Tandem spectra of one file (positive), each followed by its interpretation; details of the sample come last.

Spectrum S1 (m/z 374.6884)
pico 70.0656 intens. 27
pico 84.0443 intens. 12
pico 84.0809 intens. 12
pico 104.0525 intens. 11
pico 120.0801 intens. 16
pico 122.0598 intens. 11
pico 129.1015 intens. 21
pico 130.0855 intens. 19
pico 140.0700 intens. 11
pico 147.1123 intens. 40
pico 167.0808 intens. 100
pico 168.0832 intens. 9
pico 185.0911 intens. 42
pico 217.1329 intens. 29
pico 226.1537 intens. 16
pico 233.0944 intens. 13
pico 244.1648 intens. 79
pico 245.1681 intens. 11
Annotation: Small ions: 120.0801 C8H10N+, 84.0809 C5H10N+, 84.0443 C4H6NO+, 70.0656 C4H8N+. Formula: undetermined. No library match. Elutes at 3.0 min.

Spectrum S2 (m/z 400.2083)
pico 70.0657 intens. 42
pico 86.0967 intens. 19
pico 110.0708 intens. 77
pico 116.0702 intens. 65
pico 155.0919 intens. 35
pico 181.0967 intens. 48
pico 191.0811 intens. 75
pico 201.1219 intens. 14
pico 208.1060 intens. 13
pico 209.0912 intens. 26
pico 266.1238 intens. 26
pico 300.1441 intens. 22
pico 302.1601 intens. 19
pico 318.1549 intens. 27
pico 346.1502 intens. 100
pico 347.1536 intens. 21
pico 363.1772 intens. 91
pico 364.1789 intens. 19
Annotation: Small ions: 116.0702 C5H10NO2+, 86.0967 C5H12N+, 70.0657 C4H8N+. Formula: undetermined. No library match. Elutes at 3.0 min.

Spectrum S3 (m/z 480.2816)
pico 70.0654 intens. 11 C4H8N+
pico 86.0967 intens. 6 C5H12N+
pico 116.0698 intens. 8 C5H10NO2+
pico 127.0862 intens. 19 C6H11N2O+
pico 155.0810 intens. 100 C7H11N2O2+
pico 156.0844 intens. 8
pico 183.1483 intens. 62 C10H19N2O+
pico 184.1510 intens. 8
pico 211.1418 intens. 10
pico 213.1228 intens. 7 C10H17N2O3+
pico 240.1714 intens. 15
pico 252.1335 intens. 22 C12H18N3O3+
pico 253.1362 intens. 6
pico 268.1641 intens. 9 C13H22N3O3+
pico 337.2229 intens. 47 C17H29N4O3+
pico 338.2272 intens. 11
pico 365.2170 intens. 15 C18H29N4O4+
pico 480.2802 intens. 6 C23H38N5O6+ (precursor)
Annotation: Tentatively CCC(C)C(NC(=O)C1CCCN1C(=O)CNC(=O)C1CCCN1)C(=O)N1CCCC1C(=O)O or a related isomer (C23H37N5O6, [M+H]+). Likely class: Polypeptides. Elutes at 3.0 min.
Chance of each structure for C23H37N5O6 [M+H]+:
- CCC(C)C(NC(=O)C1CCCN1C(=O)CNC(=O)C1CCCN1)C(=O)N1CCCC1C(=O)O: 55%
- CC(C)CC(NC(=O)C1CCCN1C(=O)CNC(=O)C1CCCN1)C(=O)N1CCCC1C(=O)O (in silico): 3%
- none of these: 42%

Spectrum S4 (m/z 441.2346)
pico 70.0658 intens. 41 C4H8N+
pico 86.0970 intens. 22 C5H12N+
pico 110.0701 intens. 9 C5H8N3+
pico 116.0710 intens. 28 C5H10NO2+
pico 130.0506 intens. 10 C5H8NO3+
pico 140.0702 intens. 13 C7H10NO2+
pico 142.1214 intens. 7 C8H16NO+
pico 186.1204 intens. 10
pico 187.1076 intens. 29 C8H15N2O3+
pico 197.1288 intens. 19 C10H17N2O2+
pico 202.1091 intens. 9
pico 213.1224 intens. 32 C10H17N2O3+
pico 214.1179 intens. 9 C9H16N3O3+
pico 215.1336 intens. 8
pico 217.1185 intens. 94 C9H17N2O4+
pico 229.1549 intens. 100 C11H21N2O3+
pico 230.1618 intens. 14
pico 439.1980 intens. 7
Annotation: C20H33N4O7+; most likely C20H32N4O7 as [M+H]+. No structure assigned. Elutes at 3.0 min.

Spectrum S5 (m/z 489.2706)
pico 70.0657 intens. 19 C4H8N+
pico 86.0966 intens. 10 C5H12N+
pico 116.0701 intens. 27 C5H10NO2+
pico 136.0750 intens. 60 C8H10NO+
pico 137.0777 intens. 6
pico 183.1486 intens. 58 C10H19N2O+
pico 184.1517 intens. 10
pico 211.1432 intens. 68 C11H19N2O2+
pico 212.1461 intens. 11
pico 217.1309 intens. 8
pico 233.1275 intens. 100 C13H17N2O2+
pico 234.1319 intens. 17
pico 261.1224 intens. 49 C14H17N2O3+
pico 262.1232 intens. 8
pico 279.1334 intens. 34 C14H19N2O4+
pico 374.2067 intens. 20 C20H28N3O4+
pico 376.1865 intens. 20
pico 489.2693 intens. 14 C25H37N4O6+ (precursor)
Annotation: Tentatively CC(C)CC(N)C(=O)N1CCCC1C(=O)NC(Cc1ccc(O)cc1)C(=O)N1CCCC1C(=O)O or a related isomer (C25H36N4O6, [M+H]+). Likely class: Polypeptides. Elutes at 3.1 min.
Chance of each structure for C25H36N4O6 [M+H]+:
- CC(C)CC(N)C(=O)N1CCCC1C(=O)NC(Cc1ccc(O)cc1)C(=O)N1CCCC1C(=O)O: 34%
- CCC(C)C(N)C(=O)N1CCCC1C(=O)NC(Cc1ccc(O)cc1)C(=O)N1CCCC1C(=O)O (in silico): 6%
- none of these: 60%

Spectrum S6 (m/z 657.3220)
pico 217.1183 intens. 2
pico 229.1543 intens. 2
pico 244.1322 intens. 1 C15H18NO2+
pico 314.1693 intens. 6
pico 315.1720 intens. 2
pico 316.1836 intens. 2
pico 336.1527 intens. 2
pico 341.1781 intens. 3
pico 459.2206 intens. 1
pico 556.2744 intens. 19
pico 557.2761 intens. 7
pico 595.3219 intens. 10 C29H44N6NaO6+ (CH2O3 lost)
pico 596.3231 intens. 4
pico 613.2952 intens. 3
pico 629.2604 intens. 6
pico 630.2644 intens. 2
pico 639.3090 intens. 4 C30H44N6NaO8+ (H2O lost)
pico 657.3225 intens. 100 C30H46N6NaO9+ (precursor)
Annotation: C30H46N6NaO9+; most likely C30H46N6O9 as [M+Na]+. No structure assigned. This ion alone may not settle the call. Elutes at 3.2 min.

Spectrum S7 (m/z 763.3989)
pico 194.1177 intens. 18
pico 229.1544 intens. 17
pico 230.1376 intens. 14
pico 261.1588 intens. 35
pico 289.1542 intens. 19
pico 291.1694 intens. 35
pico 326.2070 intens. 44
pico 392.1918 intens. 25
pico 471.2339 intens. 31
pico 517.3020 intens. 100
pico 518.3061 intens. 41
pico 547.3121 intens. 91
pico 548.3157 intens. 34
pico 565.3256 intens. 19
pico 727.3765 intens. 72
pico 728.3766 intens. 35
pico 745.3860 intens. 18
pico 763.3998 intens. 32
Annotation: Precursor loses H2O to 745.3860, 2 H2O to 727.3765. Formula: undetermined. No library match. Elutes at 3.2 min.

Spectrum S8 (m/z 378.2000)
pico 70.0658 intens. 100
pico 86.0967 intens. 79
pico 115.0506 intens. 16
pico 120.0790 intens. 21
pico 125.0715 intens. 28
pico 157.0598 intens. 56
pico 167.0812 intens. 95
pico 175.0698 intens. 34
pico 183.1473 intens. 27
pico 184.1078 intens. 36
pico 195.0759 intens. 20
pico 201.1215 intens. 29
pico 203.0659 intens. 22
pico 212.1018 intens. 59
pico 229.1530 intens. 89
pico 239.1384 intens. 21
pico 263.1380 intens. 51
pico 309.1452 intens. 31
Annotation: Likely magnesium adduct ion: MgC18H30N2O5+. Elutes at 3.3 min.

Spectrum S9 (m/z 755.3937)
pico 86.0967 intens. 5 C5H12N+
pico 167.0802 intens. 5 C8H11N2O2+
pico 184.1073 intens. 13 C8H14N3O2+
pico 195.0756 intens. 5 C9H11N2O3+
pico 203.0656 intens. 4
pico 212.1022 intens. 67 C9H14N3O3+
pico 213.1051 intens. 8
pico 229.1542 intens. 100 C11H21N2O3+
pico 230.1570 intens. 13
pico 309.1505 intens. 4
pico 316.1497 intens. 7
pico 343.1978 intens. 8
pico 413.2028 intens. 6
pico 423.2237 intens. 5
pico 440.2498 intens. 73
pico 441.2525 intens. 18
pico 527.2446 intens. 10
pico 755.3938 intens. 7 C33H55N8O12+ (precursor)
Annotation: C33H55N8O12+; most likely C33H54N8O12 as [M+H]+. No structure assigned. Elutes at 3.3 min.

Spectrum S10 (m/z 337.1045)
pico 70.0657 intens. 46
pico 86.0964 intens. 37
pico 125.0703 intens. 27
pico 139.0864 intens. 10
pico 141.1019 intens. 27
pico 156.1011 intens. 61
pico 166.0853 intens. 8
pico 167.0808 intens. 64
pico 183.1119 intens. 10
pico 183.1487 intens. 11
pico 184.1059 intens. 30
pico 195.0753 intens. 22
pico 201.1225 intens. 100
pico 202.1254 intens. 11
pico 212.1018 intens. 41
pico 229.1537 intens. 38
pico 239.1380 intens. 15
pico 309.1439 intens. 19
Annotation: Small ions: 86.0964 C5H12N+, 70.0657 C4H8N+. Formula: undetermined. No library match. Elutes at 3.3 min.

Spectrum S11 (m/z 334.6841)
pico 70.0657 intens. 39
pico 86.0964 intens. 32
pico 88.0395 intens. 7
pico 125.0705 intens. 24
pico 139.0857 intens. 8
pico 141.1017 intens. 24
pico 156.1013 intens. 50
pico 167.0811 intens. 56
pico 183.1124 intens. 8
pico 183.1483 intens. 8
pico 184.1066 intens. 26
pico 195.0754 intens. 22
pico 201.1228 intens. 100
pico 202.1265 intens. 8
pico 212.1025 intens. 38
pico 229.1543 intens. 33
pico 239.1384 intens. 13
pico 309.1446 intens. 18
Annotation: Small ions: 88.0395 C3H6NO2+, 86.0964 C5H12N+, 70.0657 C4H8N+. Formula: undetermined. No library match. Elutes at 3.3 min.

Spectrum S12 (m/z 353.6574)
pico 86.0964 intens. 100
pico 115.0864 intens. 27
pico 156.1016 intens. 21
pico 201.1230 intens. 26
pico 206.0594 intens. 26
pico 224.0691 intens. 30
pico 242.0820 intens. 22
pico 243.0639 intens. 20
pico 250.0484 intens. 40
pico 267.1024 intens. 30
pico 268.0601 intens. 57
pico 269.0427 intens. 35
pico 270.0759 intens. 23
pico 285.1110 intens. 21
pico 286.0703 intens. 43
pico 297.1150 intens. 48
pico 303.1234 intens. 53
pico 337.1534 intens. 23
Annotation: Small ions: 115.0864 C5H11N2O+, 86.0964 C5H12N+. Formula: undetermined. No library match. Elutes at 3.3 min.

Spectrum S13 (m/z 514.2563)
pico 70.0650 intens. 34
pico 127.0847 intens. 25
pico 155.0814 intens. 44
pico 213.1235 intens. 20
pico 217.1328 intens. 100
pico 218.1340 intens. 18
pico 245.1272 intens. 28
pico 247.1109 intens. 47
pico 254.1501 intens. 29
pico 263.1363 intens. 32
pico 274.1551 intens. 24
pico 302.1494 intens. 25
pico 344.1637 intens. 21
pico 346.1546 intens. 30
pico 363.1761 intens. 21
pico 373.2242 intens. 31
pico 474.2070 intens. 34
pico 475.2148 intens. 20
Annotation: Small ions: 70.0650 C4H8N+. Formula: undetermined. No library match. Elutes at 3.4 min.

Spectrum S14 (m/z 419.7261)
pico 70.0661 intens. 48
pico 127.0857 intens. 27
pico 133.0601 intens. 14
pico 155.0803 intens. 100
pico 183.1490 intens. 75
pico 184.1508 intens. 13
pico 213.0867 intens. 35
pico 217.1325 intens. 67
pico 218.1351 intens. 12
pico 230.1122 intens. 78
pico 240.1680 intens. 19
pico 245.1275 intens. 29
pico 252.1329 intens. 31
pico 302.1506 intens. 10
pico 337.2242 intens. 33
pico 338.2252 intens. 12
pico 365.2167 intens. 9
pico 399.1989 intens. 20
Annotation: Small ions: 70.0661 C4H8N+. Formula: undetermined. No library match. Elutes at 3.4 min.

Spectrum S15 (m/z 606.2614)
pico 70.0664 intens. 11
pico 116.0699 intens. 17 C5H10NO2+
pico 169.1326 intens. 6 C9H17N2O+
pico 171.0762 intens. 23 C7H11N2O3+
pico 183.1487 intens. 8 C10H19N2O+
pico 217.1333 intens. 100 C13H17N2O+
pico 218.1363 intens. 16
pico 219.0788 intens. 23
pico 229.1549 intens. 11 C11H21N2O3+
pico 245.1285 intens. 70 C14H17N2O2+
pico 246.1314 intens. 9
pico 247.0744 intens. 31
pico 263.1383 intens. 20 C14H19N2O3+
pico 280.1654 intens. 7 C14H22N3O3+
pico 326.2078 intens. 11
pico 344.1258 intens. 19 C14H22N3O5S+
pico 360.1911 intens. 24
pico 361.1923 intens. 7
Annotation: C28H40N5O8S+; most likely C28H39N5O8S as [M+H]+. No structure assigned. Elutes at 3.6 min.
Chance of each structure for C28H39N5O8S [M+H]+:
- CSCCC(NC(=O)C(N)CC(=O)O)C(=O)N1CCCC1C(=O)NC(Cc1ccccc1)C(=O)N1CCCC1C(=O)O (in silico): 19%
- CSCCC(N)C(=O)NC(CC(=O)O)C(=O)N1CCCC1C(=O)NC(Cc1ccccc1)C(=O)N1CCCC1C(=O)O (in silico): 3%
- none of these: 78%

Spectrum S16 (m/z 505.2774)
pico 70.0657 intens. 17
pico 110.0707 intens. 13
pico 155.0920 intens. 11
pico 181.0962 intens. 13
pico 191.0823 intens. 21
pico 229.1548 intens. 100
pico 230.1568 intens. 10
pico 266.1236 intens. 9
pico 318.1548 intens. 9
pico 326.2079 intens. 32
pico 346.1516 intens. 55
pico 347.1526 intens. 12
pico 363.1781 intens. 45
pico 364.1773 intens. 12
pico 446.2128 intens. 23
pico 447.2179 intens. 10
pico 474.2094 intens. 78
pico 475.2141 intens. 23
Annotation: Small ions: 70.0657 C4H8N+. Formula: undetermined. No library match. Elutes at 3.6 min.

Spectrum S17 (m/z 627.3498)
pico 70.0655 intens. 8 C4H8N+
pico 127.0865 intens. 9 C6H11N2O+
pico 155.0810 intens. 35 C7H11N2O2+
pico 183.1486 intens. 8 C10H19N2O+
pico 217.1331 intens. 24 C13H17N2O+
pico 229.1538 intens. 100 C11H21N2O3+
pico 230.1576 intens. 12
pico 245.1284 intens. 17 C14H17N2O2+
pico 252.1339 intens. 7 C12H18N3O3+
pico 286.1755 intens. 45 C13H24N3O4+
pico 287.1786 intens. 7
pico 337.2226 intens. 11
pico 365.2180 intens. 7 C18H29N4O4+
pico 383.2286 intens. 96
pico 384.2311 intens. 20
pico 530.2953 intens. 8 C27H40N5O6+ (C5H7NO lost)
pico 624.0357 intens. 14
pico 627.3505 intens. 18 C32H47N6O7+ (precursor)
Annotation: [M+H]+ of C32H46N6O7; probably Isoleucine, L-prolyl-phenylalanyl-prolylglycyl-prolyl-, CCC(C)C(NC(=O)C1CCCN1C(=O)CNC(=O)C1CCCN1C(=O)C(Cc1ccccc1)NC(=O)C1CCCN1)C(=O)O or a near isomer. Likely class: Polypeptides. Elutes at 3.6 min.
Chance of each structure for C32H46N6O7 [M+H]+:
- Isoleucine, L-prolyl-phenylalanyl-prolylglycyl-prolyl-, CCC(C)C(NC(=O)C1CCCN1C(=O)CNC(=O)C1CCCN1C(=O)C(Cc1ccccc1)NC(=O)C1CCCN1)C(=O)O: 71%
- CC(C)CC(NC(=O)C1CCCN1C(=O)CNC(=O)C1CCCN1C(=O)C(Cc1ccccc1)NC(=O)C1CCCN1)C(=O)O (in silico): 3%
- none of these: 26%

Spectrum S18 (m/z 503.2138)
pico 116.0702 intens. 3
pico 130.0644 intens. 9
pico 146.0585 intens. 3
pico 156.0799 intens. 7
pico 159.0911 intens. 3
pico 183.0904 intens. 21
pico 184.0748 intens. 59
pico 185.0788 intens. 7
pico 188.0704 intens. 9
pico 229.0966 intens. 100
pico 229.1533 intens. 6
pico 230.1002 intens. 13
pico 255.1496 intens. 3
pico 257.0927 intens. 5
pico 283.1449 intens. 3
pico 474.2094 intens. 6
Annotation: Small ions: 156.0799 C11H10N+, 130.0644 C9H8N+. Formula: undetermined. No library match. Elutes at 3.6 min.

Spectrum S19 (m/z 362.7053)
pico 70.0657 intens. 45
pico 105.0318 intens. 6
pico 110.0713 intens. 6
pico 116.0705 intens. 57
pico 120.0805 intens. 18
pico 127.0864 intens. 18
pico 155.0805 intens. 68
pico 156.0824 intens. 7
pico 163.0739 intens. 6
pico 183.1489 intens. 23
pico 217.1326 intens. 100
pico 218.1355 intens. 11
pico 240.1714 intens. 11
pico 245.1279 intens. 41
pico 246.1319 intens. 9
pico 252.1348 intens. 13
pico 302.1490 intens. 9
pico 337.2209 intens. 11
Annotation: Small ions: 120.0805 C8H10N+, 116.0705 C5H10NO2+, 70.0657 C4H8N+. Formula: undetermined. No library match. Elutes at 3.7 min.

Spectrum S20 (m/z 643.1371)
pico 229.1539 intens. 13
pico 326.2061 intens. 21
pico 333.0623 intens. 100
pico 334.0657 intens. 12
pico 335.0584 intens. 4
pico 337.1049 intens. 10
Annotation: Composition C24H28N8NaO8S2+; not identified further. This scan alone may not settle the call. Elutes at 3.9 min.

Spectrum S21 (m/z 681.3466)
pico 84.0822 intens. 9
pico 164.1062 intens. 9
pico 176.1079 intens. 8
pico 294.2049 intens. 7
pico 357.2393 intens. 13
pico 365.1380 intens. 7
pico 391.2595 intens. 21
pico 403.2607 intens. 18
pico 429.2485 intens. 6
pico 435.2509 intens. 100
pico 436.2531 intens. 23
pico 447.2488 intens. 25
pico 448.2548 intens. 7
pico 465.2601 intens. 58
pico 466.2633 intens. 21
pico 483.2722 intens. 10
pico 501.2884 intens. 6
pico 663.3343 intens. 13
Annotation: Precursor loses H2O to 663.3343, C12H20O10 to 357.2393. Formula: undetermined. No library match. Elutes at 4.0 min.

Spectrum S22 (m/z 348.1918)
pico 110.0711 intens. 19 C5H8N3+
pico 136.0508 intens. 8 C6H6N3O+
pico 284.1727 intens. 4
pico 302.1855 intens. 100 C17H24N3O2+ (CH2O2 lost)
pico 303.1889 intens. 16
pico 348.1903 intens. 13 C18H26N3O4+ (precursor)
Annotation: Ion formula probably C18H26N3O4+. Elutes at 4.3 min.

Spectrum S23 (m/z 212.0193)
pico 109.0104 intens. 4 C6H5S+
pico 124.0210 intens. 6 C6H6NS+ (C3H4OS lost)
pico 135.0130 intens. 15 C7H5NS+•
pico 136.0211 intens. 11 C7H6NS+ (C2H4OS lost)
pico 165.9773 intens. 21 C7H4NS2+ (C2H6O lost)
pico 167.9929 intens. 100 C7H6NS2+ (C2H4O lost)
pico 168.9954 intens. 5
pico 169.9885 intens. 6
pico 194.0081 intens. 15 C9H8NS2+ (H2O lost)
Annotation: Tentatively 2-(1,3-benzothiazol-2-ylsulfanyl)ethanol, OCCSc1nc2ccccc2s1 or a related isomer (C9H9NOS2, [M+H]+). Likely class: Benzothiazoles. Elutes at 4.3 min.
Chance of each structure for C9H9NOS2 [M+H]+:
- 2-(1,3-benzothiazol-2-ylsulfanyl)ethanol, OCCSc1nc2ccccc2s1: 42%
- 1-(1,3-benzothiazol-2-ylsulfanyl)ethanol, CC(O)Sc1nc2ccccc2s1: 3%
- 2-(2,1-benzothiazol-3-ylsulfanyl)ethanol, OCCSc1snc2ccccc12: 3%
- none of these: 52%

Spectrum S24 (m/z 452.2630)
pico 121.0606 intens. 3
pico 123.0421 intens. 3
pico 137.0561 intens. 3
pico 139.0061 intens. 2
pico 150.1286 intens. 2
pico 157.0152 intens. 3
pico 194.1146 intens. 3
pico 208.0977 intens. 15
pico 210.1139 intens. 3
pico 220.1328 intens. 3 C13H18NO2+
pico 265.0997 intens. 5
pico 277.2159 intens. 3 C18H29O2+
pico 314.2089 intens. 3 C20H28NO2+
pico 334.2341 intens. 3
pico 360.2184 intens. 2 C21H30NO4+ (C3H8O3 lost)
pico 434.2515 intens. 14 C24H36NO6+ (H2O lost)
pico 435.2587 intens. 5 C24H37NO6+•
pico 452.2646 intens. 100 C24H38NO7+ (precursor)
Annotation: Ion formula probably C24H38NO7+. Elutes at 5.1 min.

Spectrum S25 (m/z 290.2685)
pico 88.0763 intens. 11 C4H10NO+
pico 118.0848 intens. 9 C5H12NO2+
pico 242.2469 intens. 100 C15H32NO+ (CH4O2 lost)
pico 243.2496 intens. 12
pico 290.2680 intens. 17 C16H36NO3+ (precursor)
Annotation: C16H36NO3+; most likely C16H35NO3 as [M+H]+. No structure assigned. Likely class: Organonitrogen compounds. Elutes at 5.3 min.
Chance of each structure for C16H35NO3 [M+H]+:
- N,N-bis(2-hydroxyethyl)dodecan-1-amine oxide, CCCCCCCCCCCC[N+]([O-])(CCO)CCO: 46%
- none of these: 54%

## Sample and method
Sample origin: Homo sapiens
MS platform: maXis
Material: milk feed
Method: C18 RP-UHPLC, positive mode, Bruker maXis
Clinical group: preterm infant
Project: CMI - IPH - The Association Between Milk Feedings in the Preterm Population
